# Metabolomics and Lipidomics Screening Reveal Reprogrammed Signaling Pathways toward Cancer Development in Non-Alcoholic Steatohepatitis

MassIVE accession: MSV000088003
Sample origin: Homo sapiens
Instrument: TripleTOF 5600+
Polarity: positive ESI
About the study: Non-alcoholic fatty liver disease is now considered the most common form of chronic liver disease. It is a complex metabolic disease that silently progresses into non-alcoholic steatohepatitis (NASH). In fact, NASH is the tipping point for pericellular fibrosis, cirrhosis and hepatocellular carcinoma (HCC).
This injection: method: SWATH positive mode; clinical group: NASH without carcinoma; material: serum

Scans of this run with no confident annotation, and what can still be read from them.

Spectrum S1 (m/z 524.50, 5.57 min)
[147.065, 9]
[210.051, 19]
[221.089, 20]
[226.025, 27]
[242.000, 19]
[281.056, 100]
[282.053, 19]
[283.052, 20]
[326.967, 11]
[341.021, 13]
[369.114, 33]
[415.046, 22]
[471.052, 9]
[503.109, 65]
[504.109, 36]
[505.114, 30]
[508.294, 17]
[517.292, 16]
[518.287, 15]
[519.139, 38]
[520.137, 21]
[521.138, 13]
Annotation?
Likely siloxane background ion. A better scan would help confirm this.

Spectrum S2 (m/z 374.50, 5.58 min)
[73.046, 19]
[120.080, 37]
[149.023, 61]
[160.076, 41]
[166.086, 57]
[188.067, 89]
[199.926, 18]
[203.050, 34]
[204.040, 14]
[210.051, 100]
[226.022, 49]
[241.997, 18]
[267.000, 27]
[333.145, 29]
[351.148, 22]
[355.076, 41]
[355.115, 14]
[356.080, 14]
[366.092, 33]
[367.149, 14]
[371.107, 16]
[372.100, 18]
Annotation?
Likely siloxane background ion. A better scan would help confirm this.

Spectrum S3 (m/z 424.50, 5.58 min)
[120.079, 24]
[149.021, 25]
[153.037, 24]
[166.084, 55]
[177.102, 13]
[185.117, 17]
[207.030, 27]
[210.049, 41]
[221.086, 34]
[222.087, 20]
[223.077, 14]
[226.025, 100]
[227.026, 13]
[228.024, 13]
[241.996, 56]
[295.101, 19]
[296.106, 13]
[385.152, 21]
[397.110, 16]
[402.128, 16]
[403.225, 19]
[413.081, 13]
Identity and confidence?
Likely siloxane background ion. A better scan would help confirm this.

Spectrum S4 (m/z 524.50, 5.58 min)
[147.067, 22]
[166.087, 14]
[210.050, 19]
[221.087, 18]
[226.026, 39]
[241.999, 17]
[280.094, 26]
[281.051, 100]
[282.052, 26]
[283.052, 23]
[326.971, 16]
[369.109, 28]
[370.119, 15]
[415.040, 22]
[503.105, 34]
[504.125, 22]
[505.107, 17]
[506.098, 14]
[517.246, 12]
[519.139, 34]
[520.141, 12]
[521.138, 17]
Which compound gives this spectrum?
Likely siloxane background ion. A better scan would help confirm this.

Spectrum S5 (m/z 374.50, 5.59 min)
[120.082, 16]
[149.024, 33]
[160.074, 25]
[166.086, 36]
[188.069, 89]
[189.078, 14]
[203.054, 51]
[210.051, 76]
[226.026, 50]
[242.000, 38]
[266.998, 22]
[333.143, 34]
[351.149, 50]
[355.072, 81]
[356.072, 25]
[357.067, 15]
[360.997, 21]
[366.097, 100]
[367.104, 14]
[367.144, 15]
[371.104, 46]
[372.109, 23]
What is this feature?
Likely siloxane background ion. A better scan would help confirm this.

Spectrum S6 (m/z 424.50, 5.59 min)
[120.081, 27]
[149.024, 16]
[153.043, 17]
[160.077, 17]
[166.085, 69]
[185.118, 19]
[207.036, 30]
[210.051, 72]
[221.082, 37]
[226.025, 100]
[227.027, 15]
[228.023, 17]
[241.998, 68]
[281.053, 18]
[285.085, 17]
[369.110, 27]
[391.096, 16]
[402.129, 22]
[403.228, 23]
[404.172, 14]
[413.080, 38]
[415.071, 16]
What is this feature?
Likely siloxane background ion. A better scan would help confirm this.

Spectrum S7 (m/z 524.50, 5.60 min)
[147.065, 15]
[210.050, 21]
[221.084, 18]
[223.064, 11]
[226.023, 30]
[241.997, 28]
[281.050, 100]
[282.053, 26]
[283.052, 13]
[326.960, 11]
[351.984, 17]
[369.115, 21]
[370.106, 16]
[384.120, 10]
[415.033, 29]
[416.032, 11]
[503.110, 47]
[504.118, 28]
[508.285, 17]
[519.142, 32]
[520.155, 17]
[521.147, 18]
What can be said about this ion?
Likely siloxane background ion. A better scan would help confirm this.

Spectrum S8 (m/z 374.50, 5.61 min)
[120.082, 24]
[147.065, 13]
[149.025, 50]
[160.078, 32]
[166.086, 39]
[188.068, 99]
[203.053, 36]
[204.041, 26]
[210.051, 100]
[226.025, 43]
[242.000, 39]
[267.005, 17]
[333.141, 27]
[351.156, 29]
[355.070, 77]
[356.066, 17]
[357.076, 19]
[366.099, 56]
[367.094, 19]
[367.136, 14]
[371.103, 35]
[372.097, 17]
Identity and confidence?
Likely siloxane background ion. A better scan would help confirm this.

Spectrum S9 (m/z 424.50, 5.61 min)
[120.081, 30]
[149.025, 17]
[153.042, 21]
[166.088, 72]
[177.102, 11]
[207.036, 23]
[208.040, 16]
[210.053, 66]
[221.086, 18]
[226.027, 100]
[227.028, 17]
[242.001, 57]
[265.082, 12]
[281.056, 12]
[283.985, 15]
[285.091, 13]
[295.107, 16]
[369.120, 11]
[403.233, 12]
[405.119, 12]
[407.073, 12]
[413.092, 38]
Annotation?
Likely siloxane background ion. A better scan would help confirm this.

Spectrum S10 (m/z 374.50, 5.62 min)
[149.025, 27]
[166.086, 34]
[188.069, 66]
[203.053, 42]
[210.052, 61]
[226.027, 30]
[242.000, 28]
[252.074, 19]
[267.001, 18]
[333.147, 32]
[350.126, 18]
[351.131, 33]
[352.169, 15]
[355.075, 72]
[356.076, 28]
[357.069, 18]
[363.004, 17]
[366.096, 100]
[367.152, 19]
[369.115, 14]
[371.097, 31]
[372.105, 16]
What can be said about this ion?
Likely siloxane background ion. A better scan would help confirm this.

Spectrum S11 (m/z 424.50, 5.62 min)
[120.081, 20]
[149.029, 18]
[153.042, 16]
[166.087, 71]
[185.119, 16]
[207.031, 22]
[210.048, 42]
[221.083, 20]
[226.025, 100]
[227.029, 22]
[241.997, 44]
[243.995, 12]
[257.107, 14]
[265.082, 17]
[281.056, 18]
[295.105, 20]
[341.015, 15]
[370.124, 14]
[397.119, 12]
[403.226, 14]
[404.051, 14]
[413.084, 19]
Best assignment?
Likely siloxane background ion. A better scan would help confirm this.

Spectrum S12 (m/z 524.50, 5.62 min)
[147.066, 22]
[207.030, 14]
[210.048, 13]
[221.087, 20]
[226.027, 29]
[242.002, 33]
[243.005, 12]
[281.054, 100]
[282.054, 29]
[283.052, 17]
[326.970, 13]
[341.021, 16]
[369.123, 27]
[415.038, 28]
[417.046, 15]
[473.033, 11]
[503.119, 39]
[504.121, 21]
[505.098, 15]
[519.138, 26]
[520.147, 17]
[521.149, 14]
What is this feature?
Likely siloxane background ion. A better scan would help confirm this.

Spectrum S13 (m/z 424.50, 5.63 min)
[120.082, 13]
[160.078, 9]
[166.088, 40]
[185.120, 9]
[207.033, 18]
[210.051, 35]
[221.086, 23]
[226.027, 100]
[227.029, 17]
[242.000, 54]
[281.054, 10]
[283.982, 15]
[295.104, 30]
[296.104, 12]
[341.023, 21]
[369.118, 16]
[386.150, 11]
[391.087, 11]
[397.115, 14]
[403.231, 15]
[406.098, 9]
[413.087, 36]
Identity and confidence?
Likely siloxane background ion. A better scan would help confirm this.

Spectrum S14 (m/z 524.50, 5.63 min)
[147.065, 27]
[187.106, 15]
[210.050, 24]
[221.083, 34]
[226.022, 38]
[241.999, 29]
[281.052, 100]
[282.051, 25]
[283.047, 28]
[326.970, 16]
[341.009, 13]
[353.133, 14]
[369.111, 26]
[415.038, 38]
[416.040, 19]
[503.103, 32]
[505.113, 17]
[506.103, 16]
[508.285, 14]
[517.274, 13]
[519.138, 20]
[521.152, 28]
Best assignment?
Likely siloxane background ion. A better scan would help confirm this.

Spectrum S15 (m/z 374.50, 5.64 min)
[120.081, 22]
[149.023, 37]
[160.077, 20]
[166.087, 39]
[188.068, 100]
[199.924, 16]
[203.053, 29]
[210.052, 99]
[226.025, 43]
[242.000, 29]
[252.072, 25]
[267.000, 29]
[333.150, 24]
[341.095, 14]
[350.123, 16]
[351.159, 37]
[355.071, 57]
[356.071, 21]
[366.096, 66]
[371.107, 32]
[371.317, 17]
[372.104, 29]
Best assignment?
Likely siloxane background ion. A better scan would help confirm this.

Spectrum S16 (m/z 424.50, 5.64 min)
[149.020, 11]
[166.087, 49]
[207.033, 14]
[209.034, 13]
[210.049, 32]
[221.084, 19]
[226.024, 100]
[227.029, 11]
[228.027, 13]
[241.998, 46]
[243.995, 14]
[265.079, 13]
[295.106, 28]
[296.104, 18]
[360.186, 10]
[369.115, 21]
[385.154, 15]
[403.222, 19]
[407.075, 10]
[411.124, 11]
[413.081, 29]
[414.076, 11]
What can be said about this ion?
Likely siloxane background ion. A better scan would help confirm this.

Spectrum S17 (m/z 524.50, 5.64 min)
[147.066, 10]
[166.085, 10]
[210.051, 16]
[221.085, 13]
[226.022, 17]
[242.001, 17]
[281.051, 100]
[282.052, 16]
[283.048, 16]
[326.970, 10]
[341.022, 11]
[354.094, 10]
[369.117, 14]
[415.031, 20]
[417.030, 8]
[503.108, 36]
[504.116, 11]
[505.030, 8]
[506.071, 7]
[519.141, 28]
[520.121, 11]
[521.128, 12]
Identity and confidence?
Likely siloxane background ion. A better scan would help confirm this.

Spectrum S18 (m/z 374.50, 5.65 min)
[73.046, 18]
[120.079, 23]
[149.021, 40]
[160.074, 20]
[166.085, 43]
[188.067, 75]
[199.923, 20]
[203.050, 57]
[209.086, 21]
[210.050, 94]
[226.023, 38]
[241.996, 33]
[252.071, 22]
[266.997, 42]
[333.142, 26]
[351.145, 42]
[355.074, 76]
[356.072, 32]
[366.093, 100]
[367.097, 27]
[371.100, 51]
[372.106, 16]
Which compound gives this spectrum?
Likely siloxane background ion. A better scan would help confirm this.

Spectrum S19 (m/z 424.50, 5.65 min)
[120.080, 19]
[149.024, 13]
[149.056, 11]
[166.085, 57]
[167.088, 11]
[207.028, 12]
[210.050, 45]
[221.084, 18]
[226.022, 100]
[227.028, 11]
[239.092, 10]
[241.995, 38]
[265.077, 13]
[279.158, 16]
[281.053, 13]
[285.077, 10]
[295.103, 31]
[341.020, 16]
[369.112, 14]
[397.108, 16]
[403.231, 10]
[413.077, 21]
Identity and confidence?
Likely siloxane background ion. A better scan would help confirm this.

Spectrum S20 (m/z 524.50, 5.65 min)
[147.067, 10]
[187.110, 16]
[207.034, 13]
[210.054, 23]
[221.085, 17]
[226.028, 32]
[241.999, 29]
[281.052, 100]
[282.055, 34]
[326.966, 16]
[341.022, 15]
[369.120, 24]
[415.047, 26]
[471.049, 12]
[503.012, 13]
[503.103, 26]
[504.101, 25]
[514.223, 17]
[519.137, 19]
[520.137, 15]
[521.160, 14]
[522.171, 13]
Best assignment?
Likely siloxane background ion. A better scan would help confirm this.

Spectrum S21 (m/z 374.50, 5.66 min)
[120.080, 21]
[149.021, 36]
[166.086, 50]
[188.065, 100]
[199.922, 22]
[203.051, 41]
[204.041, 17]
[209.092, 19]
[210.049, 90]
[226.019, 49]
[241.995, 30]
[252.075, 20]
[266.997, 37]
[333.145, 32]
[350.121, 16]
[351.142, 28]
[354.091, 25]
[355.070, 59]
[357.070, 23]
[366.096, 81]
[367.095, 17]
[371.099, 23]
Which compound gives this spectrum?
Likely siloxane background ion. A better scan would help confirm this.

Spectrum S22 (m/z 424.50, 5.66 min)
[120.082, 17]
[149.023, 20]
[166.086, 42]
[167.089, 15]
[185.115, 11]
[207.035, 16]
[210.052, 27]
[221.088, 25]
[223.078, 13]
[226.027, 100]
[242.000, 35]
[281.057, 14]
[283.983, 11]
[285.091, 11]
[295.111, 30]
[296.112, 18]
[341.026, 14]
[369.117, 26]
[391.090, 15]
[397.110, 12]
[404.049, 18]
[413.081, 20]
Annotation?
Likely siloxane background ion. A better scan would help confirm this.
